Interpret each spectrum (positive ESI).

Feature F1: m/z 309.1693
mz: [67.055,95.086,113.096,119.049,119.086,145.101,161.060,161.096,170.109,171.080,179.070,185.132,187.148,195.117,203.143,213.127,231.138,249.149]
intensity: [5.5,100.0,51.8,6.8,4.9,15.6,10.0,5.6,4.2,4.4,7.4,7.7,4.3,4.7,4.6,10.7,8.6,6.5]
label: ["C5H7+","C7H11+","C7H13O+","C8H7O+","C9H11+","C11H13+","C10H9O2+","C11H13O+",null,null,"C10H11O3+","C14H17+","C14H19+","C15H15+","C14H19O+","C15H17O+","C15H19O2+","C15H21O3+"]
Annotation: C17H25O5+; most likely C17H24O5 as [M+H]+. No structure assigned. Estimated probability 0.78. Eluted at 553 s.

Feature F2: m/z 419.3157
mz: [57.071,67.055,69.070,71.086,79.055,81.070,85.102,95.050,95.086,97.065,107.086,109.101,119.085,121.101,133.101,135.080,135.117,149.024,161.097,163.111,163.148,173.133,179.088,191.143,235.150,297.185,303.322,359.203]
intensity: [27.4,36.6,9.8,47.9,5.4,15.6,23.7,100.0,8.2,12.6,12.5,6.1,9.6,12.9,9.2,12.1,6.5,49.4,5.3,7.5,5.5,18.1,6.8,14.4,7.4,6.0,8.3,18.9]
label: ["C4H9+","C5H7+","C5H9+","C5H11+","C6H7+","C6H9+","C6H13+","C6H7O+","C7H11+","C6H9O+","C8H11+","C8H13+","C9H11+","C9H13+","C10H13+","C9H11O+","C10H15+","C8H5O3+","C11H13O+","C11H15O+","C12H19+","C13H17+",null,"C13H19O+",null,null,null,null]
Annotation: Best ion formula, uncertain: C26H43O4+. Estimated probability 0.82. Eluted at 556 s.

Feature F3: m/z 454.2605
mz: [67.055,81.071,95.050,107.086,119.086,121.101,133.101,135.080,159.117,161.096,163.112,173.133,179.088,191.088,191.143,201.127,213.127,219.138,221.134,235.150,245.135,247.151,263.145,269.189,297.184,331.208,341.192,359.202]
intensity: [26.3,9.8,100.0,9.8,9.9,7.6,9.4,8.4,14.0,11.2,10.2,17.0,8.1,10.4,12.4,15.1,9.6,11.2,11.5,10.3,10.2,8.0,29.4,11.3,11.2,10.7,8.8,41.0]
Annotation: Fragments with one fitting formula: 173.133 C13H17+, 163.112 C11H15O+, 159.117 C12H15+, 135.080 C9H11O+, 133.101 C10H13+, 121.101 C9H13+, 119.086 C9H11+, 107.086 C8H11+, 95.050 C6H7O+. No formula scored well. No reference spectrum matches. Eluted at 558 s.

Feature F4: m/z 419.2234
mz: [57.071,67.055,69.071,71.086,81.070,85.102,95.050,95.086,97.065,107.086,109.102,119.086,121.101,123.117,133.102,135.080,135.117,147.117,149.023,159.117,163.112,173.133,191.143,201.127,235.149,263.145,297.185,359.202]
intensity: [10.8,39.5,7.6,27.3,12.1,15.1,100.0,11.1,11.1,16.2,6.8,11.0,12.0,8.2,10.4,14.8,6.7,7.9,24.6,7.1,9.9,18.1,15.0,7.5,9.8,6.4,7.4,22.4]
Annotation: Precursor loses C2H4O2 to 359.202. Fragments with one fitting formula: 173.133 C13H17+, 163.112 C11H15O+, 159.117 C12H15+, 147.117 C11H15+, 135.117 C10H15+, 135.080 C9H11O+, 133.102 C10H13+, 123.117 C9H15+, 121.101 C9H13+, 119.086 C9H11+, 109.102 C8H13+, 107.086 C8H11+, 95.086 C7H11+, 95.050 C6H7O+. No formula scored well. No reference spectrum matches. Eluted at 558 s.

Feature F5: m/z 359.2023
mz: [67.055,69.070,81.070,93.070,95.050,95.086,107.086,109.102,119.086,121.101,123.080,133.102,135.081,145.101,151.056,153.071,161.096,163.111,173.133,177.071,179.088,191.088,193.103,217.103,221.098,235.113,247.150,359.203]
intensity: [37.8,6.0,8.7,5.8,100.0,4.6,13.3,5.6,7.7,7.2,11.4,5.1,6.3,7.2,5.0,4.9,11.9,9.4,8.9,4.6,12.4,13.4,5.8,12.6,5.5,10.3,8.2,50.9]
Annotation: Fragments with one fitting formula: 173.133 C13H17+, 161.096 C11H13O+, 145.101 C11H13+, 135.081 C9H11O+, 133.102 C10H13+, 123.080 C8H11O+, 121.101 C9H13+, 119.086 C9H11+, 109.102 C8H13+, 107.086 C8H11+, 95.050 C6H7O+, 93.070 C7H9+, 81.070 C6H9+. No formula scored well. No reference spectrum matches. Eluted at 558 s.

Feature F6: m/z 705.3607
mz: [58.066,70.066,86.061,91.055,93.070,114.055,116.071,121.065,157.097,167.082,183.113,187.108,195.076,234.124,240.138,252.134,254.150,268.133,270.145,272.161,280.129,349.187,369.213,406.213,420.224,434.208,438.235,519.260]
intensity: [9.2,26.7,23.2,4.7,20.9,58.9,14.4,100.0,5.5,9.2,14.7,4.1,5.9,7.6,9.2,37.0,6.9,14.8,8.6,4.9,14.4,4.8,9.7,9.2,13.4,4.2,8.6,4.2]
label: ["C3H8N+","C4H8N+","C4H8NO+","C7H7+","C7H9+","C5H8NO2+","C5H10NO2+","C8H9O+","C7H13N2O2+","C8H11N2O2+","C9H15N2O2+","C8H15N2O3+","C9H11N2O3+","C12H16N3O2+","C16H18NO+","C12H18N3O3+","C12H20N3O3+","C17H18NO2+","C12H20N3O4+","C12H22N3O4+","C13H18N3O4+",null,"C17H29N4O5+","C24H28N3O3+","C20H30N5O5+","C25H28N3O4+","C20H32N5O6+","C29H35N4O5+"]
Annotation: [M+H]+ of C37H48N6O8; a weak lead is Antibiotic A-54556B, CC=CC=CC=CC(=O)NC(Cc1ccccc1)C(=O)NC1COC(=O)C2CCCN2C(=O)C(C)NC(=O)C(C)N(C)C(=O)C2CCCN2C1=O or something close to it. Likely class: Peptidomimetics. Estimated probability 0.70. Eluted at 559 s.
Ranked candidates for C37H48N6O8 [M+H]+: Antibiotic A-54556B, CC=CC=CC=CC(=O)NC(Cc1ccccc1)C(=O)NC1COC(=O)C2CCCN2C(=O)C(C)NC(=O)C(C)N(C)C(=O)C2CCCN2C1=O (0.70); other (0.30)

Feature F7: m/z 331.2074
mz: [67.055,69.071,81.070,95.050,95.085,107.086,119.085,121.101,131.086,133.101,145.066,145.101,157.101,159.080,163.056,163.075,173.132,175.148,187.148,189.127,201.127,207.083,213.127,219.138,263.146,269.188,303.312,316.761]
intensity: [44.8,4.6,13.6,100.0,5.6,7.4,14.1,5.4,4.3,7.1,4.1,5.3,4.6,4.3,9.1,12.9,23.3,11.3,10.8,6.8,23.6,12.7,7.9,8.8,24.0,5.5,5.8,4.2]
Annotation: Precursor loses C5H8 to 263.146. Fragments with one fitting formula: 173.132 C13H17+, 133.101 C10H13+, 119.085 C9H11+, 107.086 C8H11+, 95.085 C7H11+, 95.050 C6H7O+, 81.070 C6H9+. No formula scored well. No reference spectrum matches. Eluted at 559 s.

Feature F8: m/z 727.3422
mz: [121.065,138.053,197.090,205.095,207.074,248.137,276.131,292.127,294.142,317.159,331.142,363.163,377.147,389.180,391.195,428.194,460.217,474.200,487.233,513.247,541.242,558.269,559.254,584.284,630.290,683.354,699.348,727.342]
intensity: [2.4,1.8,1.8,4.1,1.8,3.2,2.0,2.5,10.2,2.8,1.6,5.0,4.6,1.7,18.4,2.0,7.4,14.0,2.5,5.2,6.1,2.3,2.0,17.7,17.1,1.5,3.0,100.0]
label: ["C8H9O+","C5H9NNaO2+","C7H14N2NaO3+","C9H14N2NaO2+","C8H12N2NaO3+","C11H19N3NaO2+",null,"C12H19N3NaO4+","C12H21N3NaO4+","C14H22N4NaO3+","C19H20N2NaO2+","C12H23N6O7+","C20H22N2NaO4+","C17H26N4NaO5+","C17H28N4NaO5+",null,"C20H31N5NaO6+",null,null,null,null,"C29H37N5NaO5+",null,"C31H39N5NaO5+","C32H41N5NaO7+","C36H48N6NaO6+","C36H48N6NaO7+","C37H48N6NaO8+ (precursor)"]
Annotation: [M+Na]+ of C37H48N6O8; a weak lead is Antibiotic A-54556B, CC=CC=CC=CC(=O)NC(Cc1ccccc1)C(=O)NC1COC(=O)C2CCCN2C(=O)C(C)NC(=O)C(C)N(C)C(=O)C2CCCN2C1=O or something close to it. Likely class: Peptidomimetics. Estimated probability 0.62. Eluted at 560 s.
Ranked candidates for C37H48N6O8 [M+Na]+: Antibiotic A-54556B, CC=CC=CC=CC(=O)NC(Cc1ccccc1)C(=O)NC1COC(=O)C2CCCN2C(=O)C(C)NC(=O)C(C)N(C)C(=O)C2CCCN2C1=O (0.62); other (0.38)

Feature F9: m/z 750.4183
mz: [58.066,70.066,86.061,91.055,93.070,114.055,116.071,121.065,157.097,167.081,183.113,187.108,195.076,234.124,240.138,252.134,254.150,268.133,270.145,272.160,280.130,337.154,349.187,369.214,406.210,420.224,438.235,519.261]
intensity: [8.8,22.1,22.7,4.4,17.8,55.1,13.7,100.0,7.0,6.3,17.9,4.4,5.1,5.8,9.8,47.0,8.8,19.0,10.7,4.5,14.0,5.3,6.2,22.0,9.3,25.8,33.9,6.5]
label: ["C3H8N+","C4H8N+","C4H8NO+","C7H7+","C7H9+","C5H8NO2+","C5H10NO2+","C8H9O+","C7H13N2O2+","C8H11N2O2+","C9H15N2O2+","C8H15N2O3+","C9H11N2O3+","C12H16N3O2+","C16H18NO+","C12H18N3O3+","C12H20N3O3+","C17H18NO2+","C12H20N3O4+","C12H22N3O4+","C13H18N3O4+",null,null,"C17H29N4O5+",null,"C20H30N5O5+","C20H32N5O6+","C29H35N4O5+"]
Annotation: Best ion formula, uncertain: C39H56N7O8+. Estimated probability 0.69. Eluted at 561 s.

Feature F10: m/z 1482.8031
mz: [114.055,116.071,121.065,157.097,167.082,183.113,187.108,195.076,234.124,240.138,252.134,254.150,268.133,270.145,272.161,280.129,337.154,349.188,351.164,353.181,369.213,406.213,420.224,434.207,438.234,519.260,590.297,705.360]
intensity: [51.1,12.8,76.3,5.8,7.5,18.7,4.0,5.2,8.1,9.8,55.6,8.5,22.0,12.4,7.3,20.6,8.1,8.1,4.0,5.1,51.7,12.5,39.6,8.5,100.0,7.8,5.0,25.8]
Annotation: Fragments with one fitting formula: 167.082 C8H11N2O2+, 157.097 C7H13N2O2+, 121.065 C8H9O+, 116.071 C5H10NO2+, 114.055 C5H8NO2+. No formula scored well. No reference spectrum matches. Eluted at 561 s.

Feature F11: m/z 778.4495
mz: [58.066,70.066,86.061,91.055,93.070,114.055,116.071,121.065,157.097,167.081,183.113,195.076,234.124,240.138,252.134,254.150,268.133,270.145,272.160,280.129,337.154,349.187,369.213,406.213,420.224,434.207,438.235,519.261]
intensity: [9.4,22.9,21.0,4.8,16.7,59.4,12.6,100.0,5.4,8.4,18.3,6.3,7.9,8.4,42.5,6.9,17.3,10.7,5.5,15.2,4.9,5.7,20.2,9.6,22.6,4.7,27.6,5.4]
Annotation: Fragments with one fitting formula: 167.081 C8H11N2O2+, 157.097 C7H13N2O2+, 121.065 C8H9O+, 116.071 C5H10NO2+, 114.055 C5H8NO2+, 93.070 C7H9+, 86.061 C4H8NO+. No formula scored well. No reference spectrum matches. Eluted at 561 s.

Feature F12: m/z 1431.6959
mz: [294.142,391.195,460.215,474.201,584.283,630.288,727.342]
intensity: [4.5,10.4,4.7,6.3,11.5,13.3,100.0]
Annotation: Best ion formula, uncertain: C74H96N12NaO16+. Some main peaks are unassigned, so the spectrum may be mixed. Eluted at 561 s.

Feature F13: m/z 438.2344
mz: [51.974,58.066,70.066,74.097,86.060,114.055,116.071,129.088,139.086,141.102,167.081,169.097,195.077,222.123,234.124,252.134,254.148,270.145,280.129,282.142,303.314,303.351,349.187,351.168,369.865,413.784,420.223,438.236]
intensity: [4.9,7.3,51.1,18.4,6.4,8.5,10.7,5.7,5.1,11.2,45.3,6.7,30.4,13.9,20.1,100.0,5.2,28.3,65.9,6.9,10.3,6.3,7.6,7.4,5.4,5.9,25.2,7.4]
label: [null,"C3H8N+","C4H8N+","C4H12N+","C4H8NO+","C5H8NO2+","C5H10NO2+",null,"C7H11N2O+","C7H13N2O+","C8H11N2O2+","C8H13N2O2+","C9H11N2O3+","C11H16N3O2+","C12H16N3O2+","C12H18N3O3+",null,"C12H20N3O4+","C13H18N3O4+","C8H20N5O6+",null,null,"C17H25N4O4+",null,null,null,null,"C20H32N5O6+ (precursor)"]
Annotation: C20H32N5O6+; most likely C20H31N5O6 as [M+H]+. No structure assigned. Estimated probability 0.78. Eluted at 562 s.
Ranked candidates for C20H31N5O6 [M+H]+: CC1NC(=O)C(C)N(C)C(=O)C2CCCN2C(=O)C(N)COC(=O)C2CCCN2C1=O (0.23); other (0.77)

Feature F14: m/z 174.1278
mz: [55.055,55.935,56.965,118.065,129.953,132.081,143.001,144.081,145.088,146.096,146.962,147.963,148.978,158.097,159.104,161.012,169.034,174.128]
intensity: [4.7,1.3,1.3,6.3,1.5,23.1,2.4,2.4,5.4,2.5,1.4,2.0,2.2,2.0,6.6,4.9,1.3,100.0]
label: ["C4H7+",null,null,"C8H8N+",null,"C9H10N+",null,"C10H10N+","C10H11N+•","C10H12N+",null,null,null,"C11H12N+","C11H13N+•",null,null,"C12H16N+ (precursor)"]
Annotation: [M+H]+ of C12H15N, probably 2,2,4-Trimethyl-1,2-dihydroquinoline, CC1=CC(C)(C)Nc2ccccc21. Estimated probability 0.86. Eluted at 563 s.
Ranked candidates for C12H15N [M+H]+: 2,2,4-Trimethyl-1,2-dihydroquinoline, CC1=CC(C)(C)Nc2ccccc21 (0.86); other (0.14)

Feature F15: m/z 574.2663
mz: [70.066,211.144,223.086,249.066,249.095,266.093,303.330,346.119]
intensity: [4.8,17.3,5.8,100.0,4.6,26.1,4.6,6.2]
label: ["C4H8N+","C11H19N2O2+","C14H11N2O+","C15H9N2O2+",null,"C15H12N3O2+",null,"C20H16N3O3+"]
Annotation: Best ion formula, uncertain: C31H36N5O6+. Estimated probability 0.50. Eluted at 564 s.

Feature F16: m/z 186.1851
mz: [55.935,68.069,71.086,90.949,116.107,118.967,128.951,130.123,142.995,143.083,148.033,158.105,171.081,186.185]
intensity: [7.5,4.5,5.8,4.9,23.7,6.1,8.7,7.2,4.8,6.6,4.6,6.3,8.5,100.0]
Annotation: C11H24NO+; most likely C11H23NO as [M+H]+. No structure assigned. Eluted at 565 s.

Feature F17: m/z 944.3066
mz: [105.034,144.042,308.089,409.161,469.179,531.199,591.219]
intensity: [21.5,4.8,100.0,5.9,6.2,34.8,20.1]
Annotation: Best ion formula, uncertain: C48H50F3NNaO14+. Estimated probability 0.71. Eluted at 566 s.
Ranked candidates for C48H50F3NO14 [M+Na]+: CC(=O)OC1C(=O)C2(C)C(O)CC3OCC3(OC(C)=O)C2C(OC(=O)c2ccccc2)C2(O)CC(OC(=O)C(O)C(NC(=O)c3ccccc3)c3ccc(C(F)(F)F)cc3)C(C)=C1C2(C)C (0.28); CC(=O)OC1C(=O)C2(C)C(O)CC3OCC3(OC(C)=O)C2C(OC(=O)c2ccccc2)C2C(O)C(OC(=O)C(O)C(NC(=O)c3ccccc3)c3ccc(C(F)(F)F)cc3)C(C)=C1C2(C)C (0.03); other (0.69)

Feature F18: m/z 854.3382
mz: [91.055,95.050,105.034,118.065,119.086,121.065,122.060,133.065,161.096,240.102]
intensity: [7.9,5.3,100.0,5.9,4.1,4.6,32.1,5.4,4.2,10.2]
label: ["C7H7+","C6H7O+","C7H5O+","C8H8N+","C9H11+","C8H9O+","C7H8NO+","C9H9O+","C11H13O+","C15H14NO2+"]
Annotation: [M+H]+ of C47H51NO14; best candidate, uncertain: Paclitaxel, CC(=O)OC1C(=O)C2(C)C(O)CC3OCC3(OC(C)=O)C2C(OC(=O)c2ccccc2)C2(O)CC(OC(=O)C(O)C(NC(=O)c3ccccc3)c3ccccc3)C(C)=C1C2(C)C. Likely class: Prenol lipids. Estimated probability 0.53. Eluted at 566 s.
Ranked candidates for C47H51NO14 [M+H]+: Paclitaxel, CC(=O)OC1C(=O)C2(C)C(O)CC3OCC3(OC(C)=O)C2C(OC(=O)c2ccccc2)C2(O)CC(OC(=O)C(O)C(NC(=O)c3ccccc3)c3ccccc3)C(C)=C1C2(C)C (0.53); CC(=O)OC1C(=O)C2(C)C(O)CC3OCC3(OC(=O)c3ccccc3)C2C(OC(C)=O)C2(O)CC(OC(=O)C(O)C(NC(=O)c3ccccc3)c3ccccc3)C(C)=C1C2(C)C (0.05); other (0.42)

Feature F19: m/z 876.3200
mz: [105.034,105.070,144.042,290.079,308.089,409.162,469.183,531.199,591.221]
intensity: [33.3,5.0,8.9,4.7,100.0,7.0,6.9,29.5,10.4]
label: ["C7H5O+","C8H9+","C7H7NNaO+","C16H13NNaO3+","C16H15NNaO4+","C22H26NaO6+","C24H30NaO8+","C29H32NaO8+",null]
Annotation: [M+Na]+ of C47H51NO14; best candidate, uncertain: Paclitaxel, CC(=O)OC1C(=O)C2(C)C(O)CC3OCC3(OC(C)=O)C2C(OC(=O)c2ccccc2)C2(O)CC(OC(=O)C(O)C(NC(=O)c3ccccc3)c3ccccc3)C(C)=C1C2(C)C. Likely class: Prenol lipids. Estimated probability 0.56. Eluted at 566 s.
Ranked candidates for C47H51NO14 [M+Na]+: Paclitaxel, CC(=O)OC1C(=O)C2(C)C(O)CC3OCC3(OC(C)=O)C2C(OC(=O)c2ccccc2)C2(O)CC(OC(=O)C(O)C(NC(=O)c3ccccc3)c3ccccc3)C(C)=C1C2(C)C (0.56); CC(=O)OC1C(=O)C2(C)C(O)CC3OCC3(OC(=O)c3ccccc3)C2C(OC(C)=O)C2(O)CC(OC(=O)C(O)C(NC(=O)c3ccccc3)c3ccccc3)C(C)=C1C2(C)C (0.05); CC(=O)OC1C(=O)C2(C)C(O)CC(OC(C)=O)C3(CO3)C2C(OC(=O)c2ccccc2)C2(O)CC(OC(=O)C(O)C(NC(=O)c3ccccc3)c3ccccc3)C(C)=C1C2(C)C (0.04); other (0.35)

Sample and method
Acquired on: Q Exactive HF
Preparation in this study: Natural product standards at 5 ug/mL; DDA LC-MS/MS on Q Exactive HF with stepped normalized collision energy 20-30-40.
Dose: 5 ug/mL
Method: DDA, stepped NCE 20-30-40, Q Exactive HF
Material: natural product standards
Run type: standard
Study: CMFI Mass Spec Seminar Test Data
